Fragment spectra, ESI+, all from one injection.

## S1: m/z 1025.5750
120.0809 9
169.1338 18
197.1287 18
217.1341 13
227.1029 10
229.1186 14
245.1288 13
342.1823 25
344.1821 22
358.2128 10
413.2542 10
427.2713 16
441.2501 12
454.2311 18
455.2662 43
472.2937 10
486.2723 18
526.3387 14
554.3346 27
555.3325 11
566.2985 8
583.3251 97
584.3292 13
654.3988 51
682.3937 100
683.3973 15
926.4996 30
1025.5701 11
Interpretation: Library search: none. No formula scored well. Small ions: 169.1338 C9H17N2O+, 120.0809 C8H10N+. Retention 228 s.

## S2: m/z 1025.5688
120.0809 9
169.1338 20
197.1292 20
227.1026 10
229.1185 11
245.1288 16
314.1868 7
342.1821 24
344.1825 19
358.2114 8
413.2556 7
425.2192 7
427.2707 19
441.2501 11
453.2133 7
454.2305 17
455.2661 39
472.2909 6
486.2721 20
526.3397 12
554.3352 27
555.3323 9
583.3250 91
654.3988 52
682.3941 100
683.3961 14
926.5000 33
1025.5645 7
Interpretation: Ion formula probably C50H77N10O13+. Retention 230 s.
Annotated peaks: 120.0809: C8H10N+; 169.1338: C9H17N2O+; 197.1292: C10H17N2O2+; 227.1026: C10H15N2O4+; 245.1288: C14H17N2O2+; 314.1868: C18H24N3O2+; 342.1821: C19H24N3O3+; 926.5000: C45H68N9O12+ loss of C5H9NO; 1025.5645: precursor

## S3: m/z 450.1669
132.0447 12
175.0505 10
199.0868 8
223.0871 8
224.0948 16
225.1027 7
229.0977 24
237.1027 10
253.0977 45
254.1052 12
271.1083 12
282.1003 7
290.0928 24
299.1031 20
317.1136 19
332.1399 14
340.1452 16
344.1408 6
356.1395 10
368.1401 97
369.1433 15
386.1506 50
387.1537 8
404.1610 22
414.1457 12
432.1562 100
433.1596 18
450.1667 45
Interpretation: Ion C24H24N3O6+, likely [M+H]+ of C24H23N3O6; structure open. Retention 247 s.
Annotated peaks: 132.0447: C8H6NO+; 175.0505: C9H7N2O2+; 199.0868: C12H11N2O+; 223.0871: C14H11N2O+; 224.0948: C14H12N2O+•; 225.1027: C14H13N2O+; 229.0977: C13H13N2O2+; 237.1027: C15H13N2O+; 253.0977: C15H13N2O2+ loss of C9H11NO4; 254.1052: C15H14N2O2+•; 271.1083: C15H15N2O3+ loss of C9H9NO3; 290.0928: C17H12N3O2+ loss of C7H12O4; 299.1031: C16H15N2O4+ loss of C8H9NO2; 317.1136: C16H17N2O5+ loss of C8H7NO; 332.1399: C20H18N3O2+ loss of C4H6O4; 340.1452: C22H18N3O+ loss of C2H6O5; 356.1395: C22H18N3O2+ loss of C2H6O4; 368.1401: C23H18N3O2+ loss of CH6O4; 386.1506: C23H20N3O3+ loss of CH2O2 + H2O; 404.1610: C23H22N3O4+ loss of CH2O2; 414.1457: C24H20N3O4+ loss of 2 H2O; 432.1562: C24H22N3O5+ loss of H2O; 450.1667: precursor

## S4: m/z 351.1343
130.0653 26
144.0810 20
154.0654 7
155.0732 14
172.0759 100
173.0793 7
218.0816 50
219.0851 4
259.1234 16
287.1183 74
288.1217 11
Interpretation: Ion formula probably C20H19N2O4+. Retention 273 s.
Annotated peaks: 130.0653: C9H8N+; 144.0810: C10H10N+; 154.0654: C11H8N+ loss of C9H11NO4; 155.0732: C11H9N+•; 172.0759: C11H10NO+ loss of C9H9NO3; 218.0816: C12H12NO3+ loss of C8H7NO; 259.1234: C18H15N2+ loss of C2H4O4; 287.1183: C19H15N2O+ loss of CH2O2 + H2O

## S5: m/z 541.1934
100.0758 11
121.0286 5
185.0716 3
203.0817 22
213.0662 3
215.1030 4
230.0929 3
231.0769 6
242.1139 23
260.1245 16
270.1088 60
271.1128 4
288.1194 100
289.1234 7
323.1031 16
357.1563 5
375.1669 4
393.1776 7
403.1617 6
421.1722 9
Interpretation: Ion formula probably C25H34NO10S+. The selected precursor is its M+1 isotope peak. Retention 273 s.

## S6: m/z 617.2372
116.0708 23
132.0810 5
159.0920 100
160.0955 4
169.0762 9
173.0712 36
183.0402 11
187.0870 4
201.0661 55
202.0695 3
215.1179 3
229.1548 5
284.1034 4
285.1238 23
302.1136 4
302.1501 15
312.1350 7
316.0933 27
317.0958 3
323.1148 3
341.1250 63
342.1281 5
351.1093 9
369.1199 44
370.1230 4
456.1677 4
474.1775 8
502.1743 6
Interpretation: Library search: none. No formula scored well. Small ions: 159.0920 C10H11N2+, 116.0708 C5H10NO2+. Retention 274 s.

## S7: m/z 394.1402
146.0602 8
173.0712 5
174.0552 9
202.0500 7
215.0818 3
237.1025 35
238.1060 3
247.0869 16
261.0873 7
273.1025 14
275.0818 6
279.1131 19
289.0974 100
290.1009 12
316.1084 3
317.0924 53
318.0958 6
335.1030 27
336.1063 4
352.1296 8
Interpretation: Ion C21H20N3O5+, likely [M+H]+ of C21H19N3O5; structure open. Likely class: Carboxylic acids and derivatives. Retention 284 s.
Annotated peaks: 146.0602: C9H8NO+; 173.0712: C10H9N2O+; 174.0552: C10H8NO2+; 202.0500: C11H8NO3+ loss of C10H12N2O2; 237.1025: C15H13N2O+ loss of C6H7NO4; 247.0869: C16H11N2O+ loss of C5H9NO4; 261.0873: C13H13N2O4+ loss of C8H7NO; 273.1025: C18H13N2O+ loss of C3H7NO4; 275.0818: C17H11N2O2+ loss of C4H9NO3; 279.1131: C17H15N2O2+ loss of C4H5NO3; 289.0974: C18H13N2O2+ loss of C3H7NO3; 317.0924: C19H13N2O3+ loss of C2H7NO2; 335.1030: C19H15N2O4+ loss of C2H5NO; 352.1296: C19H18N3O4+ loss of C2H2O

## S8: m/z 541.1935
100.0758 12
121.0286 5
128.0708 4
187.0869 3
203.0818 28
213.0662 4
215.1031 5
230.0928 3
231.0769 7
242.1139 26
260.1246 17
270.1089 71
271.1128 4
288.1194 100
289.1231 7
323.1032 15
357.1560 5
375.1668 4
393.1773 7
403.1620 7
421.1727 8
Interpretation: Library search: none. Candidate ion formulas, none certain: C26H29N4O9+ (score 0.16, explains 100%). Small ions: 100.0758 C5H10NO+. Retention 284 s.

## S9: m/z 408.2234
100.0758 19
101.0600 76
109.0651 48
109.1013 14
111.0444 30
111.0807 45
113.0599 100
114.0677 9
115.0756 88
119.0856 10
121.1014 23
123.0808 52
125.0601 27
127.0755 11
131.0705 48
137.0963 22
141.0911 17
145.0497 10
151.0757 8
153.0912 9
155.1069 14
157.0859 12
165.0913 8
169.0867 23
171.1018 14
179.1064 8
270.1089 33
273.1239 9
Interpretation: Ion C18H34NO9+, likely [M+NH4]+ of C18H30O9; structure open. Retention 287 s.
Annotated peaks: 101.0600: C5H9O2+; 109.0651: C7H9O+; 109.1013: C8H13+; 111.0444: C6H7O2+; 111.0807: C7H11O+; 113.0599: C6H9O2+; 115.0756: C6H11O2+; 119.0856: C9H11+; 121.1014: C9H13+; 123.0808: C8H11O+; 125.0601: C7H9O2+; 127.0755: C7H11O2+; 131.0705: C6H11O3+; 137.0963: C9H13O+; 141.0911: C8H13O2+; 145.0497: C6H9O4+; 151.0757: C9H11O2+; 153.0912: C9H13O2+; 155.1069: C9H15O2+; 157.0859: C8H13O3+; 165.0913: C10H13O2+; 169.0867: C9H13O3+; 171.1018: C9H15O3+; 179.1064: C11H15O2+

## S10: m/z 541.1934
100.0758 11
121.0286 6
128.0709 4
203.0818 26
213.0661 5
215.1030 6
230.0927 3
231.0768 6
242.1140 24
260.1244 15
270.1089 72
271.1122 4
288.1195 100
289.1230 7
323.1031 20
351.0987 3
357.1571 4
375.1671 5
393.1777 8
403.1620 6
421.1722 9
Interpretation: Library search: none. Candidate ion formulas, none certain: C26H29N4O9+ (score 0.25, explains 100%). Small ions: 100.0758 C5H10NO+. Retention 294 s.

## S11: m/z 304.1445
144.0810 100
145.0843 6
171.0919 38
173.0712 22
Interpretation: Tentatively Evodiamine, CN1c2ccccc2C(=O)N2CCc3c([nH]c4ccccc34)C21 or a related isomer (C19H17N3O, [M+H]+). Retention 340 s.
Annotated peaks: 144.0810: C10H10N+ loss of C9H8N2O; 171.0919: C11H11N2+ loss of C8H7NO; 173.0712: C10H9N2O+ loss of C9H9N
Possible structures for C19H17N3O [M+H]+ (probability): Evodiamine, CN1c2ccccc2C(=O)N2CCc3c([nH]c4ccccc34)C21, p=0.20; OC1=Nc2ccccc2C1C1NCCc2c1[nH]c1ccccc21, p=0.18; O=C1Nc2ccccc2CN2Cc3[nH]c4ccccc4c3CC12, p=0.06; 3-[2-(1H-indol-3-yl)ethyliminomethyl]-1H-indol-2-ol, Oc1[nH]c2ccccc2c1C=NCCc1c[nH]c2ccccc12, p=0.03; something else, p=0.53

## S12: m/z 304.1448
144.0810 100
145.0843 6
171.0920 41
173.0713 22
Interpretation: Tentatively Evodiamine, CN1c2ccccc2C(=O)N2CCc3c([nH]c4ccccc34)C21 or a related isomer (C19H17N3O, [M+H]+). Retention 345 s.
Annotated peaks: 144.0810: C10H10N+ loss of C9H8N2O; 171.0920: C11H11N2+ loss of C8H7NO; 173.0713: C10H9N2O+ loss of C9H9N
Possible structures for C19H17N3O [M+H]+ (probability): Evodiamine, CN1c2ccccc2C(=O)N2CCc3c([nH]c4ccccc34)C21, p=0.20; OC1=Nc2ccccc2C1C1NCCc2c1[nH]c1ccccc21, p=0.18; O=C1Nc2ccccc2CN2Cc3[nH]c4ccccc4c3CC12, p=0.06; 3-[2-(1H-indol-3-yl)ethyliminomethyl]-1H-indol-2-ol, Oc1[nH]c2ccccc2c1C=NCCc1c[nH]c2ccccc12, p=0.03; something else, p=0.53

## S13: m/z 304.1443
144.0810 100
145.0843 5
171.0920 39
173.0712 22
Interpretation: Tentatively Evodiamine, CN1c2ccccc2C(=O)N2CCc3c([nH]c4ccccc34)C21 or a related isomer (C19H17N3O, [M+H]+). Retention 350 s.
Annotated peaks: 144.0810: C10H10N+ loss of C9H8N2O; 171.0920: C11H11N2+ loss of C8H7NO; 173.0712: C10H9N2O+ loss of C9H9N
Possible structures for C19H17N3O [M+H]+ (probability): Evodiamine, CN1c2ccccc2C(=O)N2CCc3c([nH]c4ccccc34)C21, p=0.20; OC1=Nc2ccccc2C1C1NCCc2c1[nH]c1ccccc21, p=0.18; O=C1Nc2ccccc2CN2Cc3[nH]c4ccccc4c3CC12, p=0.06; 3-[2-(1H-indol-3-yl)ethyliminomethyl]-1H-indol-2-ol, Oc1[nH]c2ccccc2c1C=NCCc1c[nH]c2ccccc12, p=0.03; something else, p=0.53

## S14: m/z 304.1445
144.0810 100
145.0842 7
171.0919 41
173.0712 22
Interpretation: Tentatively Evodiamine, CN1c2ccccc2C(=O)N2CCc3c([nH]c4ccccc34)C21 or a related isomer (C19H17N3O, [M+H]+). Retention 356 s.
Annotated peaks: 144.0810: C10H10N+ loss of C9H8N2O; 171.0919: C11H11N2+ loss of C8H7NO; 173.0712: C10H9N2O+ loss of C9H9N
Possible structures for C19H17N3O [M+H]+ (probability): Evodiamine, CN1c2ccccc2C(=O)N2CCc3c([nH]c4ccccc34)C21, p=0.20; OC1=Nc2ccccc2C1C1NCCc2c1[nH]c1ccccc21, p=0.18; O=C1Nc2ccccc2CN2Cc3[nH]c4ccccc4c3CC12, p=0.06; 3-[2-(1H-indol-3-yl)ethyliminomethyl]-1H-indol-2-ol, Oc1[nH]c2ccccc2c1C=NCCc1c[nH]c2ccccc12, p=0.03; something else, p=0.53

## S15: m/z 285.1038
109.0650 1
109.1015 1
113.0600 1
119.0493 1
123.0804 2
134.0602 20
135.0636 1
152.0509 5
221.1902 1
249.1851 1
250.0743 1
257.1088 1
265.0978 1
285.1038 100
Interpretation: Ion formula probably C16H14FN2O2+. Retention 379 s.
Annotated peaks: 123.0804: C8H11O+ loss of C8H3FN2O; 152.0509: C8H7FNO+ loss of C8H7NO; 257.1088: C15H14FN2O+ loss of CO; 265.0978: C16H13N2O2+ loss of HF; 285.1038: precursor

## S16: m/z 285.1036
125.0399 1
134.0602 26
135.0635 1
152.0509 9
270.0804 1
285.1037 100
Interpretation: Ion formula probably C16H14FN2O2+. Retention 385 s.
Annotated peaks: 152.0509: C8H7FNO+ loss of C8H7NO; 285.1037: precursor

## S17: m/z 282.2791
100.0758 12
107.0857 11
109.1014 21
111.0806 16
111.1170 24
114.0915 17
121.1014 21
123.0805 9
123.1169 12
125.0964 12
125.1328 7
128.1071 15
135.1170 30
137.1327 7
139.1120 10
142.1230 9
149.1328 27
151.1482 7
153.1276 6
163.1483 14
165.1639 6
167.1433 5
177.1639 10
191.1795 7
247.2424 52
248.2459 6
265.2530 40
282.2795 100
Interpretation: A weak lead: FA 18:1 amide, C18H35NO, [M+H]+. Retention 493 s.
Annotated peaks: 100.0758: C5H10NO+ loss of C13H26; 107.0857: C8H11+ loss of C10H25NO; 109.1014: C8H13+ loss of C10H23NO; 111.0806: C7H11O+ loss of C11H25N; 111.1170: C8H15+ loss of C10H21NO; 114.0915: C6H12NO+ loss of C12H24; 121.1014: C9H13+ loss of C9H23NO; 123.0805: C8H11O+ loss of C10H25N; 123.1169: C9H15+ loss of C9H21NO; 125.0964: C8H13O+ loss of C10H23N; 125.1328: C9H17+ loss of C9H19NO; 128.1071: C7H14NO+ loss of C11H22; 135.1170: C10H15+ loss of C8H21NO; 137.1327: C10H17+ loss of C8H19NO; 139.1120: C9H15O+ loss of C9H21N; 142.1230: C8H16NO+ loss of C10H20; 149.1328: C11H17+ loss of C7H19NO; 151.1482: C11H19+ loss of C7H17NO; 153.1276: C10H17O+ loss of C8H19N; 165.1639: C12H21+ loss of C6H15NO; 167.1433: C11H19O+ loss of C7H17N; 247.2424: C18H31+ loss of H2O + NH3; 265.2530: C18H33O+ loss of NH3; 282.2795: precursor

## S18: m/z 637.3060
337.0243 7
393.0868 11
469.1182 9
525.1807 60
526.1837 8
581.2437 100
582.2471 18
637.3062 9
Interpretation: Ion formula probably C33H51O8P2+. Retention 496 s.
Annotated peaks: 393.0868: C15H23O8P2+; 469.1182: C21H27O8P2+ loss of C12H24; 525.1807: C25H35O8P2+ loss of C8H16; 581.2437: C29H43O8P2+ loss of C4H8; 637.3062: precursor
Possible structures for C33H50O8P2 [M+H]+ (probability): CC(C)(C)c1ccc(OP2(=O)OCC3(CO2)COP(=O)(Oc2ccc(C(C)(C)C)cc2C(C)(C)C)OC3)c(C(C)(C)C)c1, p=0.47; something else, p=0.53

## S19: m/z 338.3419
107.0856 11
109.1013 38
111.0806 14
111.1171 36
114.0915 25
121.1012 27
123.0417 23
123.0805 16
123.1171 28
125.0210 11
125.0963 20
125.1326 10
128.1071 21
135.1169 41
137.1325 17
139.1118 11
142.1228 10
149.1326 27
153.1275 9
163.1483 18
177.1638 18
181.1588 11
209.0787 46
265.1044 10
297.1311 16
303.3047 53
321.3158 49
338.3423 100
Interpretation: A weak lead: FA 22:1 amide, C22H43NO, [M+H]+. Retention 496 s.
Annotated peaks: 107.0856: C8H11+; 109.1013: C8H13+; 111.0806: C7H11O+; 111.1171: C8H15+; 114.0915: C6H12NO+; 121.1012: C9H13+; 123.0805: C8H11O+; 123.1171: C9H15+; 125.0963: C8H13O+; 125.1326: C9H17+; 128.1071: C7H14NO+; 135.1169: C10H15+; 137.1325: C10H17+; 139.1118: C9H15O+ loss of C13H29N; 142.1228: C8H16NO+ loss of C14H28; 149.1326: C11H17+ loss of C11H27NO; 153.1275: C10H17O+ loss of C12H27N; 163.1483: C12H19+ loss of C10H25NO; 177.1638: C13H21+ loss of C9H23NO; 181.1588: C12H21O+ loss of C10H23N; 303.3047: C22H39+ loss of H2O + NH3; 321.3158: C22H41O+ loss of NH3; 338.3423: precursor

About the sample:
Organism: Streptomyces sp.
MS platform: Q Exactive
Preparation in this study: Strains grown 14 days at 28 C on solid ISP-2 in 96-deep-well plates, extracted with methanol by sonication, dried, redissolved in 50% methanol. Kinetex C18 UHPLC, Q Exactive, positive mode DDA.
Time: 14 days
Medium: ISP-2 agar
Extract: methanol
Material: culture extract
Method: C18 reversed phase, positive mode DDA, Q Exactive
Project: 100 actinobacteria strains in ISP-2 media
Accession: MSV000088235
